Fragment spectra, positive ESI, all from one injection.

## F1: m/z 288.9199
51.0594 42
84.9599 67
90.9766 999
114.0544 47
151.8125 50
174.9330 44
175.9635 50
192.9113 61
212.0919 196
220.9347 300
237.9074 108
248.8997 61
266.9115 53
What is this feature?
Likely inorganic or metal-containing ion. Observed at 61 s.

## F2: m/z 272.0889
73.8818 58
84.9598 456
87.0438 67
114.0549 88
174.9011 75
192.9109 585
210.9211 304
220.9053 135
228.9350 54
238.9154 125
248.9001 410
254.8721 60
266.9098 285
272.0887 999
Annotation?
Likely inorganic or metal-containing ion. Observed at 65 s.

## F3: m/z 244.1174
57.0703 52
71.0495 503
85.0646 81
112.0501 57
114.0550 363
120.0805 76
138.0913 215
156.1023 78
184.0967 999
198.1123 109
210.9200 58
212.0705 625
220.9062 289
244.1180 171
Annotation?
Likely formula C11H17NO5 ([M+H]+, ion C11H18NO5+). Observed at 65 s.
Fragment ions: 57.0703 C4H9+; 71.0495 C4H7O+; 85.0646 C5H9O+; 114.0550 C5H8NO2+; 120.0805 C8H10N+; 138.0913 C8H12NO+; 156.1023 C8H14NO2+; 184.0967 C9H14NO3+; 198.1123 C10H16NO3+; 244.1180 C11H18NO5+ precursor

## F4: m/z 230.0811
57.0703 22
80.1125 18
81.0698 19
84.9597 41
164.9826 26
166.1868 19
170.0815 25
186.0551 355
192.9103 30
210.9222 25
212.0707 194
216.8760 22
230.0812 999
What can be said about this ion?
Best ion formula, uncertain: C13H12NO3+. Observed at 68 s.
Fragment ions: 186.0551 C11H8NO2+; 212.0707 C13H10NO2+; 230.0812 C13H12NO3+ precursor

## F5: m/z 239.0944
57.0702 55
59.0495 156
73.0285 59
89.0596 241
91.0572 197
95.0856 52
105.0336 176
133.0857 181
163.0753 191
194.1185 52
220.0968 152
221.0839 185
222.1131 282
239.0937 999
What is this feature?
Precursor loses H2O to 221.0839. Fragments with one fitting formula: 95.0856 C7H11+, 89.0596 C4H9O2+, 73.0285 C3H5O2+, 59.0495 C3H7O+, 57.0702 C4H9+. Observed at 69 s.

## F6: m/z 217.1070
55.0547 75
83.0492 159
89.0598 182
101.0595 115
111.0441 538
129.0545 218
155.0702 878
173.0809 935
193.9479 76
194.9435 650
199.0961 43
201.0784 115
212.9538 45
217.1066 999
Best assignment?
Tentatively Lactone G (AA-DEG), O=C1CCCCC(=O)OCCOCCO1 (C10H16O5, [M+H]+). A better scan would help confirm this. Observed at 72 s.
Candidates for C10H16O5 [M+H]+, with the chance of each: 0.69 Lactone G (AA-DEG), O=C1CCCCC(=O)OCCOCCO1; 0.31 none of these
Fragment ions: 55.0547 C4H7+; 83.0492 C5H7O+; 89.0598 C4H9O2+; 101.0595 C5H9O2+; 111.0441 C6H7O2+; 129.0545 C6H9O3+; 155.0702 C8H11O3+; 173.0809 C8H13O4+; 199.0961 C10H15O4+; 217.1066 C10H17O5+ precursor

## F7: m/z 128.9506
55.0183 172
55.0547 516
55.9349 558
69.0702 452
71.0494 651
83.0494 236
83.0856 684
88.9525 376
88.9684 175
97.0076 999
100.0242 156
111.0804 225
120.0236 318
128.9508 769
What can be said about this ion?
Best ion formula, uncertain: C2H3Cl2O2+. A better scan would help confirm this. Much of the strong signal is not assigned to this ion. Observed at 73 s.

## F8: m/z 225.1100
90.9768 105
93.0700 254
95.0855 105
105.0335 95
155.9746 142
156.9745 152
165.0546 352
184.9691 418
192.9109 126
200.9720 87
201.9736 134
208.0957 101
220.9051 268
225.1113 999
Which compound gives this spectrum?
Best ion formula, uncertain: C10H18NaO4+. This spectrum alone may not be enough to confirm it. Observed at 78 s.

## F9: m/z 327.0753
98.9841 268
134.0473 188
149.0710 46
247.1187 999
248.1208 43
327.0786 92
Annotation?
Best ion formula, uncertain: C12H15N4O5S+. Observed at 90 s.
Fragment ions: 134.0473 C7H6N2O+•; 149.0710 C8H9N2O+; 247.1187 C12H15N4O2+; 327.0786 C12H15N4O5S+ precursor

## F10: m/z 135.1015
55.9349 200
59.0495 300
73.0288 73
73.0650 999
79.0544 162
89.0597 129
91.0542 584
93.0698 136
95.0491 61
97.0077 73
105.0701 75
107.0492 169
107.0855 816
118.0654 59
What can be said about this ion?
Likely formula C6H14O3 ([M+H]+, ion C6H15O3+). Observed at 92 s.

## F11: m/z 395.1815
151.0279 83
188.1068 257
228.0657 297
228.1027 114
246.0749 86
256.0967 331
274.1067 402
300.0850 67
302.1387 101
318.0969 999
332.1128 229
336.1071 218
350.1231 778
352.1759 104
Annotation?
Precursor loses HNCO to 352.1759, C2H7N to 350.1231, C3H9N to 336.1071. Observed at 94 s.

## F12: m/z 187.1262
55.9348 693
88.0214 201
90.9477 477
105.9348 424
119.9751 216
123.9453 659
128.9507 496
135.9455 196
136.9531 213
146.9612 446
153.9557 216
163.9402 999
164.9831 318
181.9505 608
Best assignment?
Best ion formula, uncertain: C9H19N2S+. This spectrum alone may not be enough to confirm it. Much of the strong signal is not assigned to this ion. Observed at 95 s.

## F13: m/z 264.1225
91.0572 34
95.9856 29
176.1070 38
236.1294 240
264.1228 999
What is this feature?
Likely formula C14H17NO4 ([M+H]+, ion C14H18NO4+). Observed at 96 s.
Candidates for C14H17NO4 [M+H]+, with the chance of each: 0.15 CN1COC(=O)C1(CCC(=O)O)Cc1ccccc1; 0.08 methyl 2-butyl-3-oxo-4H-1,4-benzoxazine-7-carboxylate, CCCCC1Oc2cc(C(=O)OC)ccc2NC1=O; 0.04 Cc1ocnc1C1C(=O)C(C)(C)C(=O)C(C)(C)C1=O; 0.73 none of these
Fragment ions: 176.1070 C11H14NO+; 236.1294 C13H18NO3+; 264.1228 C14H18NO4+ precursor

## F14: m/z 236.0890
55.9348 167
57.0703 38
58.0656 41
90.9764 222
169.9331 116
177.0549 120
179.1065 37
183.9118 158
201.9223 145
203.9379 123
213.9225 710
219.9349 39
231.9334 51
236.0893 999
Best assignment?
Composition C10H15NNaO4+; not identified further. Another ion of the same compound would help confirm this. Observed at 97 s.

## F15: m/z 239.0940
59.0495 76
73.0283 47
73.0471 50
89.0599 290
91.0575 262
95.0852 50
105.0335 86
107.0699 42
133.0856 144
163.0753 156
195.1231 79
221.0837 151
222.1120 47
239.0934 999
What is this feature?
Precursor loses H2O to 221.0837. Fragments with one fitting formula: 107.0699 C4H11O3+, 95.0852 C7H11+, 89.0599 C4H9O2+, 73.0283 C3H5O2+, 59.0495 C3H7O+. Observed at 98 s.

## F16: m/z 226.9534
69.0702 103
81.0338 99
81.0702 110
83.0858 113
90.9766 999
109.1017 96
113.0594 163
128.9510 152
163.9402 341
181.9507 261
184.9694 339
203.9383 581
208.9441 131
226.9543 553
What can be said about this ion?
Likely inorganic or metal-containing ion. A better scan would help confirm this. Observed at 100 s.

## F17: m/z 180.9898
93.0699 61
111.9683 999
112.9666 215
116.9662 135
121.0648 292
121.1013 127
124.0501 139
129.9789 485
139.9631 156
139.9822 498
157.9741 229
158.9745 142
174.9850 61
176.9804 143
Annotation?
Likely inorganic or metal-containing ion. Observed at 101 s.

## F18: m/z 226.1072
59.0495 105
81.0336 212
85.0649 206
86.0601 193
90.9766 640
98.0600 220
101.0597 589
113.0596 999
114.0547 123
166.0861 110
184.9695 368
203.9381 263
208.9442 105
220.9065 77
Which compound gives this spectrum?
Likely formula C11H15NO4 ([M+H]+, ion C11H16NO4+). Observed at 102 s.
Fragment ions: 59.0495 C3H7O+; 81.0336 C5H5O+; 85.0649 C5H9O+; 86.0601 C4H8NO+; 98.0600 C5H8NO+; 101.0597 C5H9O2+; 113.0596 C6H9O2+; 114.0547 C5H8NO2+; 166.0861 C9H12NO2+

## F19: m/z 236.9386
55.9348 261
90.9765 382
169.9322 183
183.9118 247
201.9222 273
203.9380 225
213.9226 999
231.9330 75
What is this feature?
Likely inorganic or metal-containing ion. Observed at 104 s.

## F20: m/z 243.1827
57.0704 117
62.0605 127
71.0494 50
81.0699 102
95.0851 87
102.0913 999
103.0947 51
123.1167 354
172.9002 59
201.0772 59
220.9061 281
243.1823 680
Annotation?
Fragments with one fitting formula: 123.1167 C9H15+, 95.0851 C7H11+, 81.0699 C6H9+, 62.0605 C2H8NO+, 57.0704 C4H9+. Observed at 109 s.

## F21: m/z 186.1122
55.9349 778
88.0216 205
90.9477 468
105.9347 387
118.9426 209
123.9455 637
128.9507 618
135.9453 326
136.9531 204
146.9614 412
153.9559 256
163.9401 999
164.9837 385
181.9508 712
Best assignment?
Likely inorganic or metal-containing ion. Observed at 113 s.

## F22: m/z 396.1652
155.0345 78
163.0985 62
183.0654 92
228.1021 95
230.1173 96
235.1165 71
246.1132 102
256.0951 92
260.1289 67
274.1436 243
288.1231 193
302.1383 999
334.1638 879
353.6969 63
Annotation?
Likely formula C19H25NO8 ([M+H]+, ion C19H26NO8+). Observed at 115 s.
Fragment ions: 155.0345 C7H7O4+; 183.0654 C9H11O4+; 228.1021 C14H14NO2+; 230.1173 C14H16NO2+; 235.1165 C10H19O6+; 246.1132 C14H16NO3+; 260.1289 C15H18NO3+; 274.1436 C16H20NO3+; 288.1231 C16H18NO4+; 302.1383 C17H20NO4+; 334.1638 C18H24NO5+

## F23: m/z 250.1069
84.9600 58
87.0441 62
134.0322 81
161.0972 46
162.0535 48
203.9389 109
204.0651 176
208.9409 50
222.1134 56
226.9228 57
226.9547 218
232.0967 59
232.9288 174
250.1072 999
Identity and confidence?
Precursor loses H2O to 232.0967, CO to 222.1134, C2H6O to 204.0651. Fragments with one fitting formula: 87.0441 C4H7O2+. Observed at 117 s.

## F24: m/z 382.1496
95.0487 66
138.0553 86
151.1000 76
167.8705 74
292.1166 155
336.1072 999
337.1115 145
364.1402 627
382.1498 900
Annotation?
Likely formula C18H23NO8 ([M+H]+, ion C18H24NO8+). Observed at 118 s.
Fragment ions: 95.0487 C6H7O+; 138.0553 C7H8NO2+; 292.1166 C15H18NO5+; 336.1072 C16H18NO7+; 364.1402 C18H22NO7+; 382.1498 C18H24NO8+ precursor

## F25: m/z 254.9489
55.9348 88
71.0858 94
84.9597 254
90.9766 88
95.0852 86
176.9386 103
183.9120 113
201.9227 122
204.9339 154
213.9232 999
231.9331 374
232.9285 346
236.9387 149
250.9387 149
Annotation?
Likely inorganic or metal-containing ion. Observed at 118 s.

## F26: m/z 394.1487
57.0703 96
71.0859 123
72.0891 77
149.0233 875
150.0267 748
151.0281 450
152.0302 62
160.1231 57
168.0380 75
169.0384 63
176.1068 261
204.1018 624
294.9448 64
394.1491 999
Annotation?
Fragments with one fitting formula: 71.0859 C5H11+, 57.0703 C4H9+. Observed at 121 s.

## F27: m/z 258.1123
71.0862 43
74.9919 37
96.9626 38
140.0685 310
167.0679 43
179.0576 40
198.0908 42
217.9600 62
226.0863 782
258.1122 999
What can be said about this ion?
Best ion formula, uncertain: C15H16NO3+. Observed at 125 s.
Candidates for C15H15NO3 [M+H]+, with the chance of each: 0.08 methyl 4-(3-methoxyphenoxy)benzenecarboximidate, COC(=N)c1ccc(Oc2cccc(OC)c2)cc1; 0.04 COC(=O)C1=C(O)C(=Cc2ccc(C)cc2)N=C1C; 0.03 methyl 9-oxo-6,7,8,10-tetrahydro-5H-acridine-1-carboxylate, COC(=O)c1cccc2[nH]c3c(c(=O)c12)CCCC3; 0.85 none of these
Fragment ions: 71.0862 C5H11+; 198.0908 C13H12NO+; 226.0863 C14H12NO2+; 258.1122 C15H16NO3+ precursor

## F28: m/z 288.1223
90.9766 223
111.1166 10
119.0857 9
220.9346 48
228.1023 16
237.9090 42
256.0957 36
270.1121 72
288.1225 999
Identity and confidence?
Best ion formula, uncertain: C14H19NNaO4+. Another ion of the same compound would help confirm this. Observed at 128 s.

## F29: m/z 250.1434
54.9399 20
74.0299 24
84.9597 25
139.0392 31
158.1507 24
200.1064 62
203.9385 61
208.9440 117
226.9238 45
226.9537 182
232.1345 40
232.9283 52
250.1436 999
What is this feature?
Best ion formula, uncertain: C14H20NO3+. A better scan would help confirm this. Observed at 130 s.

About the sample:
Instrument: Q Exactive
Sample metadata: method: C18 RP UHPLC positive, Q Exactive; run type: standard; material: standard mix
Study: Neurogerm Core buffer-stored samples.
